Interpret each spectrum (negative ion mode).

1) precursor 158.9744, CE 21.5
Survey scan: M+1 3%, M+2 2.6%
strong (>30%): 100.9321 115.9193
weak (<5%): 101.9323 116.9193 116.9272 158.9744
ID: Reads as inorganic or metal-containing ion. (p = 0.80). Elutes at 11.1 min.

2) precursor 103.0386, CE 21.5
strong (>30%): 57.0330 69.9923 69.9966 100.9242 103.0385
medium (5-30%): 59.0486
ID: Losses from the precursor: CO2 to 59.0486, CH2O2 to 57.0330. Formula: undetermined. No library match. Elutes at 11.1 min.

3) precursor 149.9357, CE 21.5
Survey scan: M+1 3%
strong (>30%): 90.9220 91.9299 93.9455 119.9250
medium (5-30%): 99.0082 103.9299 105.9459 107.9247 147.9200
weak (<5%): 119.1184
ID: Reads as inorganic or metal-containing ion. (p = 0.80). Elutes at 11.2 min.

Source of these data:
Organism: Solanum lycopersicum
Acquired on: Thermo Q Exactive Plus Orbitrap
Strain: Moneymaker
Extract: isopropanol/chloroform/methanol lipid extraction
Material: roots
Treatment: hypoxia (48 h waterlogging)
Method: C30 reversed phase, negative mode
Run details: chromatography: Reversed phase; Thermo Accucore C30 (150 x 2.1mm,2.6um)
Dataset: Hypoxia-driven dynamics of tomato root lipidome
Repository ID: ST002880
